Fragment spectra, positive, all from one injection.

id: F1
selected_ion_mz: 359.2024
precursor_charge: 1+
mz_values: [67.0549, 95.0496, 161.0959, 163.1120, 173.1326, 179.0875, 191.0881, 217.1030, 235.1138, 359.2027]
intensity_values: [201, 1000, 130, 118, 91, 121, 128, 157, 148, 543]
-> Fragments with one fitting formula: 173.1326 C13H17+, 163.1120 C11H15O+, 161.0959 C11H13O+, 95.0496 C6H7O+. No formula scored well. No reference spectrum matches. RT 9.3 min.

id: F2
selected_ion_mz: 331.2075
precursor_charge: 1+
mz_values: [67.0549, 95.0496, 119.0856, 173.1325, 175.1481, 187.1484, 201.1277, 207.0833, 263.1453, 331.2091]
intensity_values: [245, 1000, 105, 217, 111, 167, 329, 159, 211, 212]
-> Losses from the precursor: C5H8 to 263.1453. Fragments with one fitting formula: 173.1325 C13H17+, 119.0856 C9H11+, 95.0496 C6H7O+. No formula scored well. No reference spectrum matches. RT 9.3 min.

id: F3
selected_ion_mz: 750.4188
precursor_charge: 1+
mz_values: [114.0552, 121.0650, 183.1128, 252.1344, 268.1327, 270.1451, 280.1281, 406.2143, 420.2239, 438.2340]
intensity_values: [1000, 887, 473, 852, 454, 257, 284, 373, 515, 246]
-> Ion formula probably C39H56N7O8+. RT 9.3 min.
Assigned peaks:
114.0552: C5H8NO2+
121.0650: C8H9O+
183.1128: C9H15N2O2+
252.1344: C12H18N3O3+
268.1327: C17H18NO2+
270.1451: C12H20N3O4+
280.1281: C11H16N6O3+•
406.2143: C26H30O4+•
420.2239: C20H30N5O5+
438.2340: C20H32N5O6+

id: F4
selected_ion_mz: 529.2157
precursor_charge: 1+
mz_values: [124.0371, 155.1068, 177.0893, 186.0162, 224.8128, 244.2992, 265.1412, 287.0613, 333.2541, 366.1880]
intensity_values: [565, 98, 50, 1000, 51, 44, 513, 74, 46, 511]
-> Tentatively Antimycin A4a, CCCCC1C(=O)OC(C)C(NC(=O)c2cccc(NC=O)c2O)C(=O)OC(C)C1OC(=O)C(C)C or a related isomer (C25H34N2O9, [M+Na]+). RT 9.3 min.
Possible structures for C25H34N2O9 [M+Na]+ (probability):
Antimycin A4a, CCCCC1C(=O)OC(C)C(NC(=O)c2cccc(NC=O)c2O)C(=O)OC(C)C1OC(=O)C(C)C, p=19%
Antimycin A4, CCCCC1C(=O)OC(C)C(NC(=O)c2cccc(NC=O)c2O)C(=O)OC(C)C1OC(=O)CCC, p=18%
CCCCC1C(=O)OC(C)C(NC(=O)c2cccc(NC=O)c2O)C(=O)OCC1OC(=O)CC(C)C, p=3%
other, p=60%
Assigned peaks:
124.0371: C4H7NNaO2+
155.1068: C9H15O2+
177.0893: C9H14NaO2+
186.0162: C8H5NNaO3+
265.1412: C13H22NaO4+
366.1880: C17H29NNaO6+

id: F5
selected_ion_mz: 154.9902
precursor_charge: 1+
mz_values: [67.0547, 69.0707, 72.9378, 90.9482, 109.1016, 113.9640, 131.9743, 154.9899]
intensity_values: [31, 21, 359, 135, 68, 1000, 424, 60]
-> Likely inorganic or metal-containing ion. RT 9.3 min.

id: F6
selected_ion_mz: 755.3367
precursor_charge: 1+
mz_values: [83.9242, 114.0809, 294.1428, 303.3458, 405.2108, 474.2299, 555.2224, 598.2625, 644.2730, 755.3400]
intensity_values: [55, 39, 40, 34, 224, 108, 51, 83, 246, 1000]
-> Likely formula C38H48N6O9 ([M+Na]+, ion C38H48N6NaO9+). RT 9.3 min.
Assigned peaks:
294.1428: C12H21N3NaO4+
474.2299: C30H28N5O+
555.2224: C29H32N4NaO6+
598.2625: C31H37N5NaO6+
755.3400: C38H48N6NaO9+ (precursor)

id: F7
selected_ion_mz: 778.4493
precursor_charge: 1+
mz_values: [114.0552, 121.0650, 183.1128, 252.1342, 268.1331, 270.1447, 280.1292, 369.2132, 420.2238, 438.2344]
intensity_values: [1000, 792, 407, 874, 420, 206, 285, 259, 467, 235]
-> Fragments with one fitting formula: 121.0650 C8H9O+, 114.0552 C5H8NO2+. No formula scored well. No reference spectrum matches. RT 9.3 min.

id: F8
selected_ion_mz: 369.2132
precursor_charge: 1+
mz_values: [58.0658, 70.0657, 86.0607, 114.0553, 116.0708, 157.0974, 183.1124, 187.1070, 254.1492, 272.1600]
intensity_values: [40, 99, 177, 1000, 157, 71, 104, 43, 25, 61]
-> Fragments with one fitting formula: 157.0974 C7H13N2O2+, 116.0708 C5H10NO2+, 114.0553 C5H8NO2+. Tentative formulas, best first: C17H29N4O5+ 0.19. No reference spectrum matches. RT 9.3 min.

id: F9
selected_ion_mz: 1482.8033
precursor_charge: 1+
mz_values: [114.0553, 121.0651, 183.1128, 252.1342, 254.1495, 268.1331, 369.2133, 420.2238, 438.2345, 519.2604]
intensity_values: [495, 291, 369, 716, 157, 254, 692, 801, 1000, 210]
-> Fragments with one fitting formula: 121.0651 C8H9O+, 114.0553 C5H8NO2+. No formula scored well. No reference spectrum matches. RT 9.3 min.

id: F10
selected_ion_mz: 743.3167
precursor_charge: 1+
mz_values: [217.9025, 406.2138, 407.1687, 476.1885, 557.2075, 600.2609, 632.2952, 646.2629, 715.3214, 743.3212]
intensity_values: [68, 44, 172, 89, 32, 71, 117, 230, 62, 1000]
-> Tentatively Antibiotic A-54556B, CC=CC=CC=CC(=O)NC(Cc1ccccc1)C(=O)NC1COC(=O)C2CCCN2C(=O)C(C)NC(=O)C(C)N(C)C(=O)C2CCCN2C1=O or a related isomer (C37H48N6O8, [M+K]+). Class: Peptidomimetics. This ion alone may not settle the call. RT 9.4 min.
Assigned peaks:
646.2629: C32H41KN5O7+
715.3214: C36H48KN6O7+
743.3212: C37H48KN6O8+ (precursor)

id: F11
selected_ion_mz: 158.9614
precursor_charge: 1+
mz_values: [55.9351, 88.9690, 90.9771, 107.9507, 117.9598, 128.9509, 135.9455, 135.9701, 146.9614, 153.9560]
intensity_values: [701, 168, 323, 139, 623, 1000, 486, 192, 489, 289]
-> Likely inorganic or metal-containing ion. RT 9.4 min.

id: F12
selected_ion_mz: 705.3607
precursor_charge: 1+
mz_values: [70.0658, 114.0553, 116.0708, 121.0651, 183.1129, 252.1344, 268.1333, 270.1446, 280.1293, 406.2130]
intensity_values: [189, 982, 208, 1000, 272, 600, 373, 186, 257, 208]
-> Tentatively Antibiotic A-54556B, CC=CC=CC=CC(=O)NC(Cc1ccccc1)C(=O)NC1COC(=O)C2CCCN2C(=O)C(C)NC(=O)C(C)N(C)C(=O)C2CCCN2C1=O or a related isomer (C37H48N6O8, [M+H]+). Class: Peptidomimetics. RT 9.4 min.
Possible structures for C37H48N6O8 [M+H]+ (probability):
Antibiotic A-54556B, CC=CC=CC=CC(=O)NC(Cc1ccccc1)C(=O)NC1COC(=O)C2CCCN2C(=O)C(C)NC(=O)C(C)N(C)C(=O)C2CCCN2C1=O, p=70%
other, p=30%
Assigned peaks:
70.0658: C4H8N+
114.0553: C5H8NO2+
116.0708: C5H10NO2+
121.0651: C8H9O+
183.1129: C9H15N2O2+
252.1344: C12H18N3O3+
268.1333: C17H18NO2+
270.1446: C12H20N3O4+
280.1293: C13H18N3O4+
406.2130: C24H28N3O3+

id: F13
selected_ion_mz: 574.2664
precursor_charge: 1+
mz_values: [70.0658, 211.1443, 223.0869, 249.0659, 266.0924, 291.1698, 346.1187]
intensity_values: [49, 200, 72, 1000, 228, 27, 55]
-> Ion formula probably C31H36N5O6+. RT 9.4 min.
Assigned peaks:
70.0658: C4H8N+
211.1443: C11H19N2O2+
223.0869: C14H11N2O+
249.0659: C15H9N2O2+
266.0924: C15H12N3O2+
346.1187: C20H16N3O3+

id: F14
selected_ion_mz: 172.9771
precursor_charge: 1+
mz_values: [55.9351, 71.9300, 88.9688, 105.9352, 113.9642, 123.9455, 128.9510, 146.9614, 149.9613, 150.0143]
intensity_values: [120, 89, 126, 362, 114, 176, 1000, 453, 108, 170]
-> Likely inorganic or metal-containing ion. RT 9.4 min.

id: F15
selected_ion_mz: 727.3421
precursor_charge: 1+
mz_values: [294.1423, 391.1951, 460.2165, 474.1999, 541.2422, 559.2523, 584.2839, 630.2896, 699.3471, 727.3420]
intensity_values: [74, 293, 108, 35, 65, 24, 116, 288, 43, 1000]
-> Tentatively Antibiotic A-54556B, CC=CC=CC=CC(=O)NC(Cc1ccccc1)C(=O)NC1COC(=O)C2CCCN2C(=O)C(C)NC(=O)C(C)N(C)C(=O)C2CCCN2C1=O or a related isomer (C37H48N6O8, [M+Na]+). RT 9.4 min.
Possible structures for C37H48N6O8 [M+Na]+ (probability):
Antibiotic A-54556B, CC=CC=CC=CC(=O)NC(Cc1ccccc1)C(=O)NC1COC(=O)C2CCCN2C(=O)C(C)NC(=O)C(C)N(C)C(=O)C2CCCN2C1=O, p=60%
other, p=40%
Assigned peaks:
294.1423: C12H21N3NaO4+
460.2165: C20H31N5NaO6+
584.2839: C31H39N5NaO5+
630.2896: C32H41N5NaO7+
699.3471: C36H48N6NaO7+
727.3420: C37H48N6NaO8+ (precursor)

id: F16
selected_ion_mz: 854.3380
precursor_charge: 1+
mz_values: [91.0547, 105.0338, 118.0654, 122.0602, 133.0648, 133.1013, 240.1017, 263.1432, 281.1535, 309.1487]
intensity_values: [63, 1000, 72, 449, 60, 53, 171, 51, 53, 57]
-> Tentatively Paclitaxel, CC(=O)OC1C(=O)C2(C)C(O)CC3OCC3(OC(C)=O)C2C(OC(=O)c2ccccc2)C2(O)CC(OC(=O)C(O)C(NC(=O)c3ccccc3)c3ccccc3)C(C)=C1C2(C)C (C47H51NO14, [M+H]+). Class: Prenol lipids. RT 9.4 min.
Possible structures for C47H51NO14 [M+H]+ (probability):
Paclitaxel, CC(=O)OC1C(=O)C2(C)C(O)CC3OCC3(OC(C)=O)C2C(OC(=O)c2ccccc2)C2(O)CC(OC(=O)C(O)C(NC(=O)c3ccccc3)c3ccccc3)C(C)=C1C2(C)C, p=53%
CC(=O)OC1C(=O)C2(C)C(O)CC3OCC3(OC(=O)c3ccccc3)C2C(OC(C)=O)C2(O)CC(OC(=O)C(O)C(NC(=O)c3ccccc3)c3ccccc3)C(C)=C1C2(C)C, p=5%
other, p=42%
Assigned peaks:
91.0547: C7H7+
105.0338: C7H5O+
118.0654: C8H8N+
122.0602: C7H8NO+
133.0648: C9H9O+
133.1013: C10H13+
240.1017: C15H14NO2+
263.1432: C19H19O+
281.1535: C19H21O2+
309.1487: C20H21O3+

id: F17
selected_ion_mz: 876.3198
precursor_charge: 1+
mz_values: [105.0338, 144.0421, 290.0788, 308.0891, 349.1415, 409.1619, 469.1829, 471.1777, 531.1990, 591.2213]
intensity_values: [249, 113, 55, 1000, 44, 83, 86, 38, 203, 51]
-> Tentatively Paclitaxel, CC(=O)OC1C(=O)C2(C)C(O)CC3OCC3(OC(C)=O)C2C(OC(=O)c2ccccc2)C2(O)CC(OC(=O)C(O)C(NC(=O)c3ccccc3)c3ccccc3)C(C)=C1C2(C)C (C47H51NO14, [M+Na]+). RT 9.4 min.
Possible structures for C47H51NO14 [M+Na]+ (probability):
Paclitaxel, CC(=O)OC1C(=O)C2(C)C(O)CC3OCC3(OC(C)=O)C2C(OC(=O)c2ccccc2)C2(O)CC(OC(=O)C(O)C(NC(=O)c3ccccc3)c3ccccc3)C(C)=C1C2(C)C, p=56%
CC(=O)OC1C(=O)C2(C)C(O)CC3OCC3(OC(=O)c3ccccc3)C2C(OC(C)=O)C2(O)CC(OC(=O)C(O)C(NC(=O)c3ccccc3)c3ccccc3)C(C)=C1C2(C)C, p=5%
CC(=O)OC1C(=O)C2(C)C(O)CC(OC(C)=O)C3(CO3)C2C(OC(=O)c2ccccc2)C2(O)CC(OC(=O)C(O)C(NC(=O)c3ccccc3)c3ccccc3)C(C)=C1C2(C)C, p=4%
other, p=35%
Assigned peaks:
105.0338: C7H5O+
144.0421: C7H7NNaO+
290.0788: C16H13NNaO3+
308.0891: C16H15NNaO4+
349.1415: C20H22NaO4+
409.1619: C22H26NaO6+
531.1990: C29H32NaO8+
591.2213: C31H36NaO10+

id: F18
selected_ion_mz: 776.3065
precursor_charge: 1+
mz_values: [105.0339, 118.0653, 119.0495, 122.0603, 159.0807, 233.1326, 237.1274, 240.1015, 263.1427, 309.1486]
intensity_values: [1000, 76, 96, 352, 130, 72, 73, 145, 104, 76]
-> Ion formula probably C45H46NO11+. RT 9.4 min.
Possible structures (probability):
CC(=O)OC1C2=C(C)C(OC(=O)C(O)C(NC(=O)c3ccccc3)c3ccccc3)CC(O)(C(OC(=O)c3ccccc3)c3ccccc3C1OC(C)=O)C2(C)C as [M+H]+, p=14%
C=C1C2=CC(=O)C3(C)C(O)CC4OCC4(OC(C)=O)C3C(OC(=O)c3ccccc3)C(O)(CC1OC(=O)C(O)C(NC(=O)c1ccccc1)c1ccccc1)C2(C)C as [M+H-H2O]+, p=7%
other, p=79%
Assigned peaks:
105.0339: C7H5O+
118.0653: C8H8N+
119.0495: C8H7O+
122.0603: C7H8NO+
159.0807: C11H11O+
233.1326: C18H17+
237.1274: C17H17O+
240.1015: C15H14NO2+
263.1427: C19H19O+
309.1486: C20H21O3+

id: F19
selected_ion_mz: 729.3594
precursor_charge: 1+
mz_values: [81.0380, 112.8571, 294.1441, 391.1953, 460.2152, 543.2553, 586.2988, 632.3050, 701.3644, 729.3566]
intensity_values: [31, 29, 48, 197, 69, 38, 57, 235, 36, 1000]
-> Likely formula C37H50N6O8 ([M+Na]+, ion C37H50N6NaO8+). RT 9.5 min.
Possible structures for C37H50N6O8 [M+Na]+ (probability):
CCCC=CC=CC(=O)NC(Cc1ccccc1)C(=O)NC1COC(=O)C2CCCN2C(=O)C(C)NC(=O)C(C)N(C)C(=O)C2CCCN2C1=O (in silico), p=14%
other, p=86%
Assigned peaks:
391.1953: C17H28N4NaO5+
586.2988: C31H41N5NaO5+
632.3050: C32H43N5NaO7+
701.3644: C36H50N6NaO7+
729.3566: C37H50N6NaO8+ (precursor)

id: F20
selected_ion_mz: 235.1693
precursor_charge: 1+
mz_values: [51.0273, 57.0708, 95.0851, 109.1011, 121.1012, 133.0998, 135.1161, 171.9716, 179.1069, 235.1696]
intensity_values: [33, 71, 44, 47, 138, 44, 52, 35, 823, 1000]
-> Tentatively 3,5-Ditert-butyl-4-hydroxybenzaldehyde, CC(C)(C)c1cc(C=O)cc(C(C)(C)C)c1O or a related isomer (C15H22O2, [M+H]+). RT 9.5 min.
Possible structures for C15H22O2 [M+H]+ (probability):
3,5-Ditert-butyl-4-hydroxybenzaldehyde, CC(C)(C)c1cc(C=O)cc(C(C)(C)C)c1O, p=41%
3,5-Di-tert-butylsalicylaldehyde, CC(C)(C)c1cc(C=O)c(O)c(C(C)(C)C)c1, p=6%
other, p=53%
Assigned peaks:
57.0708: C4H9+
95.0851: C7H11+
109.1011: C8H13+
121.1012: C9H13+
135.1161: C10H15+
179.1069: C11H15O2+
235.1696: C15H23O2+ (precursor)

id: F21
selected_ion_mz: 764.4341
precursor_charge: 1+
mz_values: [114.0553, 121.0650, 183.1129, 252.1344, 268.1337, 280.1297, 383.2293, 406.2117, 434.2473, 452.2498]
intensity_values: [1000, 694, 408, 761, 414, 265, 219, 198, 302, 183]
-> Ion formula probably C40H58N7O8+. RT 9.6 min.
Assigned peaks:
114.0553: C5H8NO2+
121.0650: C8H9O+
183.1129: C9H15N2O2+
252.1344: C12H18N3O3+
268.1337: C17H18NO2+
280.1297: C13H18N3O4+
383.2293: C18H31N4O5+
406.2117: C22H26N6O2+•
434.2473: C31H32NO+
452.2498: C21H34N5O6+

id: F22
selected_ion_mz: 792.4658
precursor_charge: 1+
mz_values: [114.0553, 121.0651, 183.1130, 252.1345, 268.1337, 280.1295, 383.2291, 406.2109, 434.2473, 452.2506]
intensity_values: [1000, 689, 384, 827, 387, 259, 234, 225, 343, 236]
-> Fragments with one fitting formula: 121.0651 C8H9O+, 114.0553 C5H8NO2+. No formula scored well. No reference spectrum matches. RT 9.6 min.

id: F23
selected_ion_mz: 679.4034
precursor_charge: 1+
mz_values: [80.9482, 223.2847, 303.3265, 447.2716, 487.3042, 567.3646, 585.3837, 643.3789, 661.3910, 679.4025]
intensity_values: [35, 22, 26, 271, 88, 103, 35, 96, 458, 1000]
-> Tentatively Monensin B, COC(C(C)C(=O)O)C(C)C1OC2(CCC(C)(C3CCC(C)(C4OC(C5OC(O)(CO)C(C)CC5C)CC4C)O3)O2)CC(O)C1C or a related isomer (C35H60O11, [M+Na]+). RT 9.6 min.
Possible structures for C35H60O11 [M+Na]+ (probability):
Monensin B, COC(C(C)C(=O)O)C(C)C1OC2(CCC(C)(C3CCC(C)(C4OC(C5OC(O)(CO)C(C)CC5C)CC4C)O3)O2)CC(O)C1C, p=25%
other, p=75%
Assigned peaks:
447.2716: C24H40NaO6+
487.3042: C27H44NaO6+
661.3910: C35H58NaO10+
679.4025: C35H60NaO11+ (precursor)

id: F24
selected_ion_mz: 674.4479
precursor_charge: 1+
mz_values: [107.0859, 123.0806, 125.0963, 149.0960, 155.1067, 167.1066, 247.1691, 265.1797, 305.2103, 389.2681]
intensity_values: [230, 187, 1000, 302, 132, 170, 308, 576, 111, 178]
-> Tentatively Monensin B, COC(C(C)C(=O)O)C(C)C1OC2(CCC(C)(C3CCC(C)(C4OC(C5OC(O)(CO)C(C)CC5C)CC4C)O3)O2)CC(O)C1C or a related isomer (C35H60O11, [M+NH4]+). RT 9.7 min.
Possible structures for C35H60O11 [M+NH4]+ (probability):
Monensin B, COC(C(C)C(=O)O)C(C)C1OC2(CCC(C)(C3CCC(C)(C4OC(C5OC(O)(CO)C(C)CC5C)CC4C)O3)O2)CC(O)C1C, p=24%
CCC1(C2OC(C3OC(O)(CO)C(C)CC3C)CC2C)CCC(C2(C)CCC3(CC(O)C(C)C(C(C)C(O)C(C)C(=O)O)O3)O2)O1, p=5%
other, p=71%
Assigned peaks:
107.0859: C8H11+
123.0806: C8H11O+
125.0963: C8H13O+
149.0960: C10H13O+
155.1067: C9H15O2+
167.1066: C10H15O2+
247.1691: C16H23O2+
265.1797: C16H25O3+

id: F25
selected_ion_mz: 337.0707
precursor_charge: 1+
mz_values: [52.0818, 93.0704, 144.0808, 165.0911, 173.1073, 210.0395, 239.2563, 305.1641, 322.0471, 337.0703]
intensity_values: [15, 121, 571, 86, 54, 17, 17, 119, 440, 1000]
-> Fragments with one fitting formula: 173.1073 C11H13N2+, 144.0808 C10H10N+, 93.0704 C7H9+. Tentative formulas, best first: C11H17N2O8S+ 0.13. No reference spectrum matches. RT 9.7 min.

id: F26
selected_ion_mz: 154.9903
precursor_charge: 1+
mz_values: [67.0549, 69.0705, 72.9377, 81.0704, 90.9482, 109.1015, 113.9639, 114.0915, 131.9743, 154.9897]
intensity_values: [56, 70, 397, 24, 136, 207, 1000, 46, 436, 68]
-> Likely inorganic or metal-containing ion. RT 9.7 min.

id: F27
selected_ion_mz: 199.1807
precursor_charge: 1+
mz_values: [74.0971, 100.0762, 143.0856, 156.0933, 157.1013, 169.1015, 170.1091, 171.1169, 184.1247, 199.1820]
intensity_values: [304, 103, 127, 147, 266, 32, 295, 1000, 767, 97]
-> Ion formula probably C11H23N2O+. RT 9.8 min.

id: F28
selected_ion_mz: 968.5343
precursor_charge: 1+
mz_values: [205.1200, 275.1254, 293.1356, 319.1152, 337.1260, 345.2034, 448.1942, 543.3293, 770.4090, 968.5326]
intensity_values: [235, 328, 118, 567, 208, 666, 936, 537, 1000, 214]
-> [M+Na]+ of C51H79NO15, probably COC(CC1CCC(C)C(O)(C(=O)C(=O)N2CCCCC2C(=O)OC(CC(=O)C(C)C=C(C)C(O)C(OC)C(=O)C(C)CC(C)C=CC=O)C(C)CC2CCC(O)C(OC)C2)O1)C(C)=CC=O. RT 9.8 min.
Possible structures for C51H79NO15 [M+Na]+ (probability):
COC(CC1CCC(C)C(O)(C(=O)C(=O)N2CCCCC2C(=O)OC(CC(=O)C(C)C=C(C)C(O)C(OC)C(=O)C(C)CC(C)C=CC=O)C(C)CC2CCC(O)C(OC)C2)O1)C(C)=CC=O, p=70%
other, p=30%
Assigned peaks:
205.1200: C11H18NaO2+
275.1254: C14H20NaO4+
293.1356: C14H22NaO5+
319.1152: C15H20NaO6+
337.1260: C15H22NaO7+
345.2034: C19H30NaO4+
448.1942: C21H31NNaO8+
543.3293: C30H48NaO7+
770.4090: C40H61NNaO12+
968.5326: C51H79NNaO15+ (precursor)

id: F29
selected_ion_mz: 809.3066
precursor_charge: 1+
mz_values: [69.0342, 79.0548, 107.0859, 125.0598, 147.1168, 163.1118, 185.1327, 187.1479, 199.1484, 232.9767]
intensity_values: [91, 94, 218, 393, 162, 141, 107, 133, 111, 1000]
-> Tentatively CCc1c(Cl)c(O)c(Cl)c(O)c1C(=O)OC1C(C)OC(OCC2=CC=CCC(O)C(C)=CC(CC)C=C(C)C=C(C)C3CC(OC2=O)C(C)O3)C(OC)C1O or a related isomer (C41H54Cl2O12, [M+H]+). RT 9.8 min.
Possible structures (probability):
CCc1c(Cl)c(O)c(Cl)c(O)c1C(=O)OC1C(C)OC(OCC2=CC=CCC(O)C(C)=CC(CC)C(O)C(C)=CC(C)=CCC(C(C)O)OC2=O)C(OC)C1O as [M+H-H2O]+, p=30%
CCc1c(Cl)c(O)c(Cl)c(O)c1C(=O)OC1C(C)OC(OCC2=CC=CCC(O)C(C)=CC(CC)C=C(C)C=C(C)C3CC(OC2=O)C(C)O3)C(OC)C1O as [M+H]+, p=10%
other, p=60%
Assigned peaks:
69.0342: C4H5O+
79.0548: C6H7+
107.0859: C8H11+
125.0598: C7H9O2+
147.1168: C11H15+
163.1118: C11H15O+
185.1327: C14H17+
187.1479: C14H19+
199.1484: C15H19+
232.9767: C9H7Cl2O3+

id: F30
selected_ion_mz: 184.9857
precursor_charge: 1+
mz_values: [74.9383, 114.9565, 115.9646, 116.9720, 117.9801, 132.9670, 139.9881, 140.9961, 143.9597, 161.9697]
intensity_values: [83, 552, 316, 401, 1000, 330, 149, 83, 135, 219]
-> Likely inorganic or metal-containing ion. RT 9.9 min.

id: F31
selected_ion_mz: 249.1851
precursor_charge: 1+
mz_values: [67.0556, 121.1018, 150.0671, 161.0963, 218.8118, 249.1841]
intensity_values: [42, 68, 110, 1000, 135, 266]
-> Likely formula C16H24O2 ([M+H]+, ion C16H25O2+). RT 9.9 min.
Possible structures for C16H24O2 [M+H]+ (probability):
2,5-bis(2-methylbutan-2-yl)cyclohexa-2,5-diene-1,4-dione, CCC(C)(C)C1=CC(=O)C(C(C)(C)CC)=CC1=O, p=24%
other, p=76%
Assigned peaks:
121.1018: C9H13+
150.0671: C9H10O2+•
161.0963: C11H13O+
249.1841: C16H25O2+ (precursor)

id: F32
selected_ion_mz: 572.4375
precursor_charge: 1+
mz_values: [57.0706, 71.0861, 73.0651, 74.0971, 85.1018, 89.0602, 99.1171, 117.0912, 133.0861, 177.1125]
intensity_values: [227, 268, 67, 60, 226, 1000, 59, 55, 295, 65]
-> Tentatively CCCCCCCCCCOCCOCCOCCOCCOCCOCCOCCOCCOCCO or a related isomer (C28H58O10, [M+NH4]+). Class: Organooxygen compounds. RT 9.9 min.
Possible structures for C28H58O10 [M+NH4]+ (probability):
CCCCCCCCCCOCCOCCOCCOCCOCCOCCOCCOCCOCCO, p=53%
CC(C)CCCCCCCOCCOCCOCCOCCOCCOCCOCCOCCOCCO, p=4%
other, p=43%
Assigned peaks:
57.0706: C4H9+
71.0861: C5H11+
73.0651: C4H9O+
85.1018: C6H13+
89.0602: C4H9O2+
99.1171: C7H15+
117.0912: C6H13O2+
133.0861: C6H13O3+
177.1125: C8H17O4+

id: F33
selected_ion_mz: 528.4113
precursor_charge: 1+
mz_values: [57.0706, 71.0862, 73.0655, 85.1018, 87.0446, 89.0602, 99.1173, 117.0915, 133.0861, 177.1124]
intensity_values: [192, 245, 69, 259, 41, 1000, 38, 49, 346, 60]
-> Likely CCCCCCCCCCOCCOCCOCCOCCOCCOCCOCCOCCO or a close isomer (C26H54O9, [M+NH4]+). RT 9.9 min.
Possible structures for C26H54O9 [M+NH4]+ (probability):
CCCCCCCCCCOCCOCCOCCOCCOCCOCCOCCOCCO, p=71%
other, p=29%
Assigned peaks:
57.0706: C4H9+
71.0862: C5H11+
73.0655: C4H9O+
85.1018: C6H13+
87.0446: C4H7O2+
89.0602: C4H9O2+
117.0915: C6H13O2+
133.0861: C6H13O3+
177.1124: C8H17O4+

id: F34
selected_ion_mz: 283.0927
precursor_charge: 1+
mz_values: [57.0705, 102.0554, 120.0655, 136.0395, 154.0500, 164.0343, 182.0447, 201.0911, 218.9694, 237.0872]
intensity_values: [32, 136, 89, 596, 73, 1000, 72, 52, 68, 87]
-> Tentatively N-(3-formamido-2-hydroxybenzoyl)-l-threonine, CC(O)C(NC(=O)c1cccc(NC=O)c1O)C(=O)O or a related isomer (C12H14N2O6, [M+H]+). RT 9.9 min.
Possible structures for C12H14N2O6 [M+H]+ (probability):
N-(3-formamido-2-hydroxybenzoyl)-l-threonine, CC(O)C(NC(=O)c1cccc(NC=O)c1O)C(=O)O, p=29%
COC(=O)C(CO)NC(=O)c1cccc(NC=O)c1O, p=5%
CC(OC(=O)c1cccc(NC=O)c1O)C(N)C(=O)O (in silico), p=4%
other, p=62%
Assigned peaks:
102.0554: C4H8NO2+
120.0655: C4H10NO3+
136.0395: C7H6NO2+
154.0500: C7H8NO3+
164.0343: C8H6NO3+
182.0447: C8H8NO4+
237.0872: C11H13N2O4+

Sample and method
Acquired on: Q Exactive HF
Preparation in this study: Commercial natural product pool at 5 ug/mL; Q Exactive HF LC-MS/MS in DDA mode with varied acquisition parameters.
Method: DDA, NCE 30
Dose: 5 ug/mL
Material: commercial natural products pool
Data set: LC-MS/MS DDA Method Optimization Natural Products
